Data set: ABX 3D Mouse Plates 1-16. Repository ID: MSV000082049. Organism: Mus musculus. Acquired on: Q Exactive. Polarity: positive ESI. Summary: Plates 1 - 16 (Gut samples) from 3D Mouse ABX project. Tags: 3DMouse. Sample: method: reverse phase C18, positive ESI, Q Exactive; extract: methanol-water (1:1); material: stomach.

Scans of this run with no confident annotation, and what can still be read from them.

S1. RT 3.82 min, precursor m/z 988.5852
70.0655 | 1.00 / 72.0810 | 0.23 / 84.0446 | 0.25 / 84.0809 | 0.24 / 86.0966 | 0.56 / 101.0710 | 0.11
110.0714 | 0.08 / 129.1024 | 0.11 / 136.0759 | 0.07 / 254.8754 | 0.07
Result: Fragments with one fitting formula: 136.0759 C8H10NO+, 129.1024 C6H13N2O+, 110.0714 C5H8N3+, 101.0710 C4H9N2O+, 86.0966 C5H12N+, 84.0809 C5H10N+, 84.0446 C4H6NO+, 72.0810 C4H10N+, 70.0655 C4H8N+. Commonly read as 86.0966 (leucine or isoleucine immonium), 84.0809 (lysine or pipecolate immonium), 84.0446 (glutamate or glutamine fragment), though other structures fit.

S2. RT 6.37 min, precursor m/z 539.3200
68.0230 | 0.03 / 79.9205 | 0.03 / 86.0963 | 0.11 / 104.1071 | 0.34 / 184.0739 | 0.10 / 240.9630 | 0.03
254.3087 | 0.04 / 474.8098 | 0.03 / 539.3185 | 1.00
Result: Fragments with one fitting formula: 104.1071 C5H14NO+, 86.0963 C5H12N+. Commonly read as 104.1071 (choline), though other structures fit.

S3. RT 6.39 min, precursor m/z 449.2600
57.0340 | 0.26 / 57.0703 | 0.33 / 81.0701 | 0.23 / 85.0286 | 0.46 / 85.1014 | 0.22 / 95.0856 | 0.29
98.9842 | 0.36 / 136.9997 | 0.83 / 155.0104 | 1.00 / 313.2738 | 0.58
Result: Fragments with one fitting formula: 95.0856 C7H11+, 85.1014 C6H13+, 85.0286 C4H5O2+, 81.0701 C6H9+, 57.0703 C4H9+, 57.0340 C3H5O+.

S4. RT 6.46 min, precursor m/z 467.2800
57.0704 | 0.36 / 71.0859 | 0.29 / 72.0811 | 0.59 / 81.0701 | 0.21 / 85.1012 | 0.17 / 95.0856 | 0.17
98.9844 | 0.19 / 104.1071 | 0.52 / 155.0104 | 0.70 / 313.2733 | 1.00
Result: Fragments with one fitting formula: 104.1071 C5H14NO+, 95.0856 C7H11+, 85.1012 C6H13+, 81.0701 C6H9+, 72.0811 C4H10N+, 71.0859 C5H11+, 57.0704 C4H9+. Commonly read as 104.1071 (choline), though other structures fit.

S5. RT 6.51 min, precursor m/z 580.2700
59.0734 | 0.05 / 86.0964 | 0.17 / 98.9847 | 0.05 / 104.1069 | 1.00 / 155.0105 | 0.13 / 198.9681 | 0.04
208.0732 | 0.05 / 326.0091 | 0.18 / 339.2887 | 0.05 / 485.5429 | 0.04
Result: Fragments with one fitting formula: 104.1069 C5H14NO+, 86.0964 C5H12N+. Commonly read as 104.1069 (choline), 86.0964 (leucine or isoleucine immonium), though other structures fit.
